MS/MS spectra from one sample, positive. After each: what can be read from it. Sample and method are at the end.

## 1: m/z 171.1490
72.045 <381> [C3H6NO+]
83.086 <100> [C6H11+]
89.071 <608> [C3H9N2O+]
100.112 <455> [C6H14N+]
112.076 <50> [C6H10NO+]
130.061 <999>
171.149 <796> [precursor]
Annotation?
Ion C9H19N2O+, likely [M+H]+ of C9H18N2O; structure open. Elutes at 371 s.

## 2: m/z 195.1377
58.066 <324>
67.055 <621> [C5H7+]
79.054 <333> [C6H7+]
81.070 <961> [C6H9+]
89.060 <623>
93.070 <651> [C7H9+]
95.086 <437> [C7H11+]
135.044 <999>
135.117 <360> [C10H15+]
149.133 <358> [C11H17+]
What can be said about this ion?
The ion is C12H19O2+. Elutes at 337 s.

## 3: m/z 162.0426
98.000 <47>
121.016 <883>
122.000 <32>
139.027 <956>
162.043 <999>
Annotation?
Likely calcium adduct ion: CaC2H10N4O2+. Elutes at 358 s.

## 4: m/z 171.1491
55.055 <58> [C4H7+]
72.045 <351> [C3H6NO+]
72.081 <36>
83.086 <103> [C6H11+]
89.071 <554> [C3H9N2O+]
100.112 <476> [C6H14N+]
109.101 <39>
112.076 <41> [C6H10NO+]
130.061 <999>
171.149 <727> [precursor]
Identity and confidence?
Ion C9H19N2O+, likely [M+H]+ of C9H18N2O; structure open. Elutes at 360 s.

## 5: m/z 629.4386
67.055 <147> [C5H7+]
81.070 <180> [C6H9+]
95.086 <172> [C7H11+]
109.101 <140> [C8H13+]
195.138 <149> [C12H19O2+]
277.216 <256> [C18H29O2+]
295.226 <140>
317.208 <999> [C18H30NaO3+]
335.219 <396> [C18H32NaO4+]
629.439 <915> [precursor]
What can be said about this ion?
Ion C36H62NaO7+, likely [M+Na]+ of C36H62O7; structure open. Elutes at 329 s.

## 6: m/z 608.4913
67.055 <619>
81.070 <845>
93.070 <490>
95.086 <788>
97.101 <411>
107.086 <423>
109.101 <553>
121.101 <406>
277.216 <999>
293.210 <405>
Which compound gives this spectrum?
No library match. Candidate ion formulas, none certain: C33H70NO6S+ (100% of fragment height). Small ions: 109.101 C8H13+, 107.086 C8H11+, 97.101 C7H13+, 95.086 C7H11+, 93.070 C7H9+, 81.070 C6H9+, 67.055 C5H7+. Elutes at 346 s.

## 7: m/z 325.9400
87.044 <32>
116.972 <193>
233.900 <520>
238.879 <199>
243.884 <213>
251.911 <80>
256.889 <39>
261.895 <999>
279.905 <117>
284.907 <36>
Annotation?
Likely inorganic or metal-containing ion. Elutes at 374 s.

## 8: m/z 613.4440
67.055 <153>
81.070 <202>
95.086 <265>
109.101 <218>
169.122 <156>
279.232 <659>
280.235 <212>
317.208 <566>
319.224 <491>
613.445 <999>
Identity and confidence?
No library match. No confident formula. Small ions: 109.101 C8H13+, 95.086 C7H11+, 81.070 C6H9+, 67.055 C5H7+. Elutes at 360 s.

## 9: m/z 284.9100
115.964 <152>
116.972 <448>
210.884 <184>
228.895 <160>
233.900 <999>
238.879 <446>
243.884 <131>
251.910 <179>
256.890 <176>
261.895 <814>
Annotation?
Likely inorganic or metal-containing ion. Elutes at 373 s.

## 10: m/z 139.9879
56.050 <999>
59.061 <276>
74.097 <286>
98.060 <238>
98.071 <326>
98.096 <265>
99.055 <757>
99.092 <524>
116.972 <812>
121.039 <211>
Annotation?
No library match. No confident formula. Elutes at 361 s.

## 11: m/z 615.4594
59.061 <97>
81.070 <56> [C6H9+]
101.071 <254>
317.209 <205> [C18H30NaO3+]
319.224 <651> [C18H32NaO3+]
320.227 <87>
335.219 <206> [C18H32NaO4+]
337.235 <424> [C18H34NaO4+]
597.452 <102> [C36H62NaO5+]
615.460 <999> [precursor]
What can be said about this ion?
Ion formula probably C36H64NaO6+. Elutes at 357 s.

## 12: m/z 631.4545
317.209 <76> [C18H30NaO3+]
318.212 <31>
319.224 <951> [C18H32NaO3+]
320.228 <73>
335.219 <646> [C18H32NaO4+]
336.222 <54>
353.230 <41> [C18H34NaO5+]
613.444 <50> [C36H62NaO6+]
631.455 <999> [precursor]
What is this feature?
Ion C36H64NaO7+, likely [M+Na]+ of C36H64O7; structure open. Elutes at 323 s.

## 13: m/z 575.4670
67.055 <667> [C5H7+]
69.070 <381> [C5H9+]
81.070 <810> [C6H9+]
93.070 <427> [C7H9+]
95.086 <762> [C7H11+]
101.071 <999>
107.085 <384> [C8H11+]
109.101 <499> [C8H13+]
121.101 <447>
277.216 <562> [C18H29O2+]
What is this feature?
Ion formula probably C36H63O5+. Elutes at 332 s.

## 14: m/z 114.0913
56.050 <48> [C3H6N+]
58.066 <86> [C3H8N+]
59.061 <47>
69.070 <33> [C5H9+]
70.065 <39> [C4H8N+]
72.081 <127> [C4H10N+]
73.076 <112>
79.054 <49> [C6H7+]
96.081 <86> [C6H10N+]
114.091 <999> [precursor]
What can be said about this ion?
Ion C6H12NO+, likely [M+H]+ of C6H11NO; structure open. Elutes at 363 s.
Possible structures for C6H11NO [M+H]+ (probability): Caprolactam, OC1=NCCCCC1: 0.22 | 3-iminohexan-2-one, CCCC(=N)C(C)=O: 0.07 | 4-iminohexan-2-one, CCC(=N)CC(C)=O: 0.04 | something else: 0.67

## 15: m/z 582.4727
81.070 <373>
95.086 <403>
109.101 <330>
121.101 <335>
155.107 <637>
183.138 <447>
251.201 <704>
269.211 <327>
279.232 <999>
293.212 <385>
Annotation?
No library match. Candidate ion formulas, none certain: C34H64NO6+ (100% of fragment height). Top candidate: [M+NH4]+ of C34H60O6. If C34H64NO6+: assigned ions: 293.212 C18H29O3+, 279.232 C18H31O2+, 269.211 C16H29O3+, 251.201 C16H27O2+, 183.138 C11H19O2+, 155.107 C9H15O2+, 109.101 C8H13+, 95.086 C7H11+, 81.070 C6H9+. Elutes at 355 s.

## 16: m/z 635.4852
67.055 <53> [C5H7+]
71.049 <43> [C4H7O+]
81.070 <51> [C6H9+]
308.221 <56>
317.208 <91> [C18H30NaO3+]
323.256 <164> [C18H36NaO3+]
335.219 <999> [C18H32NaO4+]
336.222 <156>
353.230 <47> [C18H34NaO5+]
635.486 <839> [precursor]
What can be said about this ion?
Ion formula probably C36H68NaO7+. Elutes at 330 s.

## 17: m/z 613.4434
67.055 <117> [C5H7+]
69.070 <104> [C5H9+]
81.070 <175> [C6H9+]
95.086 <205> [C7H11+]
109.101 <130> [C8H13+]
155.107 <134> [C9H15O2+]
279.232 <192> [C18H31O2+]
317.208 <447>
319.224 <135>
613.444 <999> [precursor]
What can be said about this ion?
Ion C38H61O6+, likely [M+H]+ of C38H60O6; structure open. A better scan would help confirm this. Elutes at 346 s.

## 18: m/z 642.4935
67.055 <788> [C5H7+]
69.070 <240> [C5H9+]
79.054 <260> [C6H7+]
81.070 <999> [C6H9+]
83.086 <265> [C6H11+]
93.070 <346> [C7H9+]
95.085 <846> [C7H11+]
107.085 <280> [C8H11+]
109.101 <522> [C8H13+]
279.231 <601> [C18H31O2+]
Identity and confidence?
Ion formula probably C36H68NO8+. A better scan would help confirm this. Elutes at 317 s.

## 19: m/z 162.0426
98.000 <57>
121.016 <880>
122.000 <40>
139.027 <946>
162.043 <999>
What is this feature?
Likely calcium adduct ion: CaC2H10N4O2+. Elutes at 369 s.

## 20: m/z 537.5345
281.295 <245> [C18H37N2+]
282.279 <999> [C18H36NO+]
283.282 <73>
299.305 <209> [C18H39N2O+]
What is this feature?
[M+H]+ of C34H68N2O2; a weak lead is N-[2-(hexadecanoylamino)ethyl]hexadecanamide, CCCCCCCCCCCCCCCC(=O)NCCNC(=O)CCCCCCCCCCCCCCC or something close to it. Likely class: Fatty Acyls. Elutes at 367 s.
Possible structures for C34H68N2O2 [M+H]+ (probability): N-[2-(hexadecanoylamino)ethyl]hexadecanamide, CCCCCCCCCCCCCCCC(=O)NCCNC(=O)CCCCCCCCCCCCCCC: 0.68 | something else: 0.32

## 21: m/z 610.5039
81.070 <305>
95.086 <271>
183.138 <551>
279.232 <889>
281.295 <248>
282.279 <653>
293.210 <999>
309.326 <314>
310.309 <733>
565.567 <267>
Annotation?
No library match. No confident formula. Small ions: 95.086 C7H11+, 81.070 C6H9+. Elutes at 371 s.

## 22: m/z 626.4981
67.055 <495> [C5H7+]
81.070 <646> [C6H9+]
95.086 <709> [C7H11+]
109.101 <557> [C8H13+]
139.112 <628> [C9H15O+]
173.117 <567> [C9H17O3+]
211.133 <506> [C12H19O3+]
279.231 <463> [C18H31O2+]
293.210 <999> [C18H29O3+]
483.394 <620>
Which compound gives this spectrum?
Ion formula probably C36H68NO7+. Elutes at 358 s.

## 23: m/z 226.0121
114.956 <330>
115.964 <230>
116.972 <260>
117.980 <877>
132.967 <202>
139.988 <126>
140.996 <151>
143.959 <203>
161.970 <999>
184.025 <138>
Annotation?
Likely inorganic or metal-containing ion. Elutes at 374 s.

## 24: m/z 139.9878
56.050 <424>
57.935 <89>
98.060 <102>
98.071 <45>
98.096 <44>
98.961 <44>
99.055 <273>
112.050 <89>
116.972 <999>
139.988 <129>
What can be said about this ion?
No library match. No confident formula. Elutes at 371 s.

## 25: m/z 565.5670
281.295 <294> [C18H37N2+]
282.279 <999> [C18H36NO+]
283.282 <80>
299.305 <243> [C18H39N2O+]
309.326 <321> [C20H41N2+]
310.309 <942> [C20H40NO+]
311.317 <96>
327.337 <256> [C20H43N2O+]
565.567 <88> [precursor]
Best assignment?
Likely N-[2-(hexadecanoylamino)ethyl]octadecanamide, CCCCCCCCCCCCCCCCCC(=O)NCCNC(=O)CCCCCCCCCCCCCCC or a close isomer (C36H72N2O2, [M+H]+). Elutes at 360 s.
Possible structures for C36H72N2O2 [M+H]+ (probability): N-[2-(hexadecanoylamino)ethyl]octadecanamide, CCCCCCCCCCCCCCCCCC(=O)NCCNC(=O)CCCCCCCCCCCCCCC: 0.73 | something else: 0.27

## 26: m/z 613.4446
67.055 <132> [C5H7+]
69.070 <98> [C5H9+]
81.070 <203> [C6H9+]
83.086 <88> [C6H11+]
93.070 <112> [C7H9+]
95.086 <194> [C7H11+]
107.086 <92> [C8H11+]
109.101 <125> [C8H13+]
121.101 <97>
613.444 <999> [precursor]
Annotation?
Ion formula probably C36H62NaO6+. Elutes at 323 s.

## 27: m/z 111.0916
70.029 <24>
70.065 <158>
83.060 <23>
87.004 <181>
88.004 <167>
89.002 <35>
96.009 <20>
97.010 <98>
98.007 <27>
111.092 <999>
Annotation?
The ion is C6H11N2+. A better scan would help confirm this. Elutes at 354 s.

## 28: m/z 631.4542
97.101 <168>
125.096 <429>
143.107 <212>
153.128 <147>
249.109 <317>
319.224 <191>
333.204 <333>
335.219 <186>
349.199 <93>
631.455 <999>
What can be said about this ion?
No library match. No confident formula. Small ions: 153.128 C10H17O+, 143.107 C8H15O2+, 125.096 C8H13O+, 97.101 C7H13+. Elutes at 358 s.

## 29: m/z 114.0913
58.066 <107> [C3H8N+]
67.029 <29>
69.070 <33> [C5H9+]
70.065 <41> [C4H8N+]
72.081 <105> [C4H10N+]
79.054 <47> [C6H7+]
90.001 <75>
96.081 <78> [C6H10N+]
100.006 <29>
114.091 <999> [precursor]
Best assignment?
Ion C6H12NO+, likely [M+H]+ of C6H11NO; structure open. Elutes at 373 s.
Possible structures for C6H11NO [M+H]+ (probability): Caprolactam, OC1=NCCCCC1: 0.10 | 3-iminohexan-2-one, CCCC(=N)C(C)=O: 0.07 | something else: 0.83

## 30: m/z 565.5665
281.295 <359> [C18H37N2+]
282.278 <999> [C18H36NO+]
283.282 <85>
299.305 <246> [C18H39N2O+]
309.326 <336> [C20H41N2+]
310.309 <984> [C20H40NO+]
311.314 <92>
327.337 <226> [C20H43N2O+]
565.568 <93> [precursor]
What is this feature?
Likely N-[2-(hexadecanoylamino)ethyl]octadecanamide, CCCCCCCCCCCCCCCCCC(=O)NCCNC(=O)CCCCCCCCCCCCCCC or a close isomer (C36H72N2O2, [M+H]+). Elutes at 370 s.
Possible structures for C36H72N2O2 [M+H]+ (probability): N-[2-(hexadecanoylamino)ethyl]octadecanamide, CCCCCCCCCCCCCCCCCC(=O)NCCNC(=O)CCCCCCCCCCCCCCC: 0.73 | something else: 0.27

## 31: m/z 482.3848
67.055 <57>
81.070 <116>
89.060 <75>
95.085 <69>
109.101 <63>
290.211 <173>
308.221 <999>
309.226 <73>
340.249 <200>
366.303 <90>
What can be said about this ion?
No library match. Candidate ion formulas, none certain: C28H52NO5+ (84% of fragment height). Small ions: 109.101 C8H13+, 95.085 C7H11+, 89.060 C4H9O2+, 81.070 C6H9+, 67.055 C5H7+. Elutes at 343 s.

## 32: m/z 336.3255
67.055 <471> [C5H7+]
69.070 <831> [C5H9+]
81.070 <979> [C6H9+]
83.086 <846> [C6H11+]
95.086 <999> [C7H11+]
97.101 <631> [C7H13+]
109.101 <775> [C8H13+]
301.288 <427> [C22H37+]
319.300 <946> [C22H39O+]
336.327 <390> [precursor]
Best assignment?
A weak lead: FA 22:2 amide, C22H41NO, [M+H]+. Elutes at 351 s.

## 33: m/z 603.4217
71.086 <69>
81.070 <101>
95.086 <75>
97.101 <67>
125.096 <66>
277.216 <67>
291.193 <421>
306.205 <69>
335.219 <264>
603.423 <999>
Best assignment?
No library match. Candidate ion formulas, none certain: C34H60NaO7+ (92% of fragment height). Small ions: 97.101 C7H13+, 95.086 C7H11+, 81.070 C6H9+, 71.086 C5H11+. Elutes at 318 s.

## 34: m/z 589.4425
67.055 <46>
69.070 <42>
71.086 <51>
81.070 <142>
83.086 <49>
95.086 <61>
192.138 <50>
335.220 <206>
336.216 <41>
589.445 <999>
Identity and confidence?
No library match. Candidate ion formulas, none certain: C31H61N2O8+ (90% of fragment height). Small ions: 95.086 C7H11+, 83.086 C6H11+, 81.070 C6H9+, 71.086 C5H11+, 69.070 C5H9+, 67.055 C5H7+. Elutes at 362 s.

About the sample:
Source given for the study: environmental samples
Acquired on: Q Exactive
Preparation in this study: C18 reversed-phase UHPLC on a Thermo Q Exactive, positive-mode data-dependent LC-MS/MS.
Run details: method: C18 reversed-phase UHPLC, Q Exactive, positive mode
Project: EMP 500 Metabolomics
Tags: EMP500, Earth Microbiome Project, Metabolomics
